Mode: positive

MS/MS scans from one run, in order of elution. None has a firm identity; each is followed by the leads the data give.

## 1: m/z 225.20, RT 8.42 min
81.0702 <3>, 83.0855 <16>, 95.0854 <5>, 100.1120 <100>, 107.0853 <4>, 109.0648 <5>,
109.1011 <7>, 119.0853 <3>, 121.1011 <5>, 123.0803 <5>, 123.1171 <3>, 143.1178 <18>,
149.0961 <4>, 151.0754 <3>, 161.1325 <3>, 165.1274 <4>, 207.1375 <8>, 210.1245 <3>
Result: No confident match or formula.

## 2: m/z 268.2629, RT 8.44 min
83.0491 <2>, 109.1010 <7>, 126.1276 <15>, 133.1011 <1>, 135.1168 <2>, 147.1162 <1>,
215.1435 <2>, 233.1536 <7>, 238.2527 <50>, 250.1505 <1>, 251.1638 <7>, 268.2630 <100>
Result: Low-mass fragments fit 126.1276 C8H16N+, 109.1010 C8H13+.

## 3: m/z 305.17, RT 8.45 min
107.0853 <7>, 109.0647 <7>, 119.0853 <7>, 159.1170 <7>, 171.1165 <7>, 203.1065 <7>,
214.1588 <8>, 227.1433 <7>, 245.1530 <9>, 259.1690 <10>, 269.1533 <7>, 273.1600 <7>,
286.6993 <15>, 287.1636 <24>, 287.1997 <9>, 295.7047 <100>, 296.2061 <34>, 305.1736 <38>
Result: Low-mass fragments fit 159.1170 C12H15+, 119.0853 C9H11+, 109.0647 C7H9O+, 107.0853 C8H11+.

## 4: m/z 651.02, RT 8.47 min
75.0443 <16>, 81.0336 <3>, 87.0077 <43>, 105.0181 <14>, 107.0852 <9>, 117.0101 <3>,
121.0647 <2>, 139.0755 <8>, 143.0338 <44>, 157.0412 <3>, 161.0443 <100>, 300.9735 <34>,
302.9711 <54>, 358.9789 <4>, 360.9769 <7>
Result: Low-mass fragments fit 161.0443 C6H9O5+, 143.0338 C6H7O4+, 139.0755 C8H11O2+, 107.0852 C8H11+, 105.0181 C3H5O4+, 87.0077 C3H3O3+, 75.0443 C3H7O2+.

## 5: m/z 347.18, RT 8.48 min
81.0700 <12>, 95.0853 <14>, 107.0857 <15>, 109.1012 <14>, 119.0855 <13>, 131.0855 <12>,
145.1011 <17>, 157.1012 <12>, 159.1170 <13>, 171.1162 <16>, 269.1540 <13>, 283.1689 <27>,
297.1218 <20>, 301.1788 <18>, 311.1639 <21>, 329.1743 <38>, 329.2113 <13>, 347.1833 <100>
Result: Low-mass fragments fit 171.1162 C13H15+, 159.1170 C12H15+, 157.1012 C12H13+, 131.0855 C10H11+, 119.0855 C9H11+, 109.1012 C8H13+, 107.0857 C8H11+, 95.0853 C7H11+, 81.0700 C6H9+.

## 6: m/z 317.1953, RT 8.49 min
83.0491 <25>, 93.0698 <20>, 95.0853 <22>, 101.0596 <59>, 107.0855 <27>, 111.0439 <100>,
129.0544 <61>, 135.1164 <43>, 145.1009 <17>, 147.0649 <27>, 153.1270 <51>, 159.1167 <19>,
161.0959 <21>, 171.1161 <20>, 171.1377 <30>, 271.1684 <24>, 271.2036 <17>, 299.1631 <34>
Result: Low-mass fragments fit 171.1377 C10H19O2+, 153.1270 C10H17O+, 147.0649 C6H11O4+, 135.1164 C10H15+, 129.0544 C6H9O3+, 111.0439 C6H7O2+, 107.0855 C8H11+, 101.0596 C5H9O2+, 95.0853 C7H11+, 93.0698 C7H9+, 83.0491 C5H7O+.

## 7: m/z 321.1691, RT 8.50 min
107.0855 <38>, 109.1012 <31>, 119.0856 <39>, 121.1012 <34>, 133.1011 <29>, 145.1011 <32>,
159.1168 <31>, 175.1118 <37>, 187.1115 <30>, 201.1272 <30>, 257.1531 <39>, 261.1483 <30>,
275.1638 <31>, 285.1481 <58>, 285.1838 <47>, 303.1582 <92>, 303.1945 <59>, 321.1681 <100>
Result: Low-mass fragments fit 159.1168 C12H15+, 121.1012 C9H13+, 119.0856 C9H11+, 109.1012 C8H13+, 107.0855 C8H11+.

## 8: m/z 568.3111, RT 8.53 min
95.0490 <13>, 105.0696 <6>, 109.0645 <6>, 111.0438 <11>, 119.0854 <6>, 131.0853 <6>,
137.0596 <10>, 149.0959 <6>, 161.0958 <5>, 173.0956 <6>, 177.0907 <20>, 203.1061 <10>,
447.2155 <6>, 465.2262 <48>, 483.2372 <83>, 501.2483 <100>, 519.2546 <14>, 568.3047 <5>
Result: Low-mass fragments fit 149.0959 C10H13O+, 137.0596 C8H9O2+, 131.0853 C10H11+, 119.0854 C9H11+, 111.0438 C6H7O2+, 109.0645 C7H9O+, 105.0696 C8H9+, 95.0490 C6H7O+.

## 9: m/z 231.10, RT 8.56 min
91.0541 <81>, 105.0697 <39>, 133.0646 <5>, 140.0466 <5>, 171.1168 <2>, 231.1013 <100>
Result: Low-mass fragments fit 105.0697 C8H9+, 91.0541 C7H7+. Possible markers: 91.0541 (benzyl or tropylium).

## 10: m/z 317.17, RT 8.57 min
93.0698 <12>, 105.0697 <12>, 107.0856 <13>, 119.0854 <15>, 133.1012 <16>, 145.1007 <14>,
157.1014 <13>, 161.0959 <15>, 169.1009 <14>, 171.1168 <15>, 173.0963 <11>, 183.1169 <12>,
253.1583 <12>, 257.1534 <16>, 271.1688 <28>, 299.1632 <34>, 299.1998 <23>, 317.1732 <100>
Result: Low-mass fragments fit 171.1168 C13H15+, 157.1014 C12H13+, 119.0854 C9H11+, 107.0856 C8H11+, 105.0697 C8H9+, 93.0698 C7H9+.

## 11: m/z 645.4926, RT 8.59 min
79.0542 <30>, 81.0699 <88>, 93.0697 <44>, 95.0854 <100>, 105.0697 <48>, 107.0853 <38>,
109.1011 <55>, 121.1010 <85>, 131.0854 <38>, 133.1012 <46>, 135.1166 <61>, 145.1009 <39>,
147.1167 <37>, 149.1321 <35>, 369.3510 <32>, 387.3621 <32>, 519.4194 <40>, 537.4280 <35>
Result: Low-mass fragments fit 149.1321 C11H17+, 147.1167 C11H15+, 135.1166 C10H15+, 131.0854 C10H11+, 121.1010 C9H13+, 109.1011 C8H13+, 107.0853 C8H11+, 105.0697 C8H9+, 95.0854 C7H11+, 93.0697 C7H9+, 81.0699 C6H9+, 79.0542 C6H7+.

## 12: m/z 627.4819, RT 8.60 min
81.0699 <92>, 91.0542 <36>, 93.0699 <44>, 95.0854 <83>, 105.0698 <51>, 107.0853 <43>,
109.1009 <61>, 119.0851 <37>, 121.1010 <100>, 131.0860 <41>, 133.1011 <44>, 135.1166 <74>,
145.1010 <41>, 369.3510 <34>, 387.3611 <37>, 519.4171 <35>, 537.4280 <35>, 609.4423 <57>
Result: Low-mass fragments fit 135.1166 C10H15+, 121.1010 C9H13+, 119.0851 C9H11+, 109.1009 C8H13+, 107.0853 C8H11+, 105.0698 C8H9+, 95.0854 C7H11+, 93.0699 C7H9+, 91.0542 C7H7+, 81.0699 C6H9+. Possible markers: 91.0542 (benzyl or tropylium).

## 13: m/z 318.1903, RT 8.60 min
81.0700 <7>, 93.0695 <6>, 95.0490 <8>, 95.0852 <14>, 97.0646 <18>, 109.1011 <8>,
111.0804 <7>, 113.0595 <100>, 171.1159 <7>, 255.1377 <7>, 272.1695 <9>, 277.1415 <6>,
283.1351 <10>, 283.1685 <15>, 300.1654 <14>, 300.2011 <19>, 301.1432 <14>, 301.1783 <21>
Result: Low-mass fragments fit 113.0595 C6H9O2+, 111.0804 C7H11O+, 109.1011 C8H13+, 97.0646 C6H9O+, 95.0852 C7H11+, 95.0490 C6H7O+, 93.0695 C7H9+, 81.0700 C6H9+.

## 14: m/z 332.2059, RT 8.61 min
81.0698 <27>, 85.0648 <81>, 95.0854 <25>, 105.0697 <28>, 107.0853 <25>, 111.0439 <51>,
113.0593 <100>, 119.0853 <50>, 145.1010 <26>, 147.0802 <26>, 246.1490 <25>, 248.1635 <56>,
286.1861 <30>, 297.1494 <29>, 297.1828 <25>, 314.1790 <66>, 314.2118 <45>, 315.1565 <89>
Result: Low-mass fragments fit 119.0853 C9H11+, 113.0593 C6H9O2+, 111.0439 C6H7O2+, 107.0853 C8H11+, 105.0697 C8H9+, 95.0854 C7H11+, 85.0648 C5H9O+, 81.0698 C6H9+.

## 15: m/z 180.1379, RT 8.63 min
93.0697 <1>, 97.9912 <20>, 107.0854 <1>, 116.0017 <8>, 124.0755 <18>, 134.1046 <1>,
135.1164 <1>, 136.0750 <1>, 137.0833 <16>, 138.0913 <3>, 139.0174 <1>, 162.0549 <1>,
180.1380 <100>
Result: Low-mass fragments fit 138.0913 C8H12NO+, 124.0755 C7H10NO+.
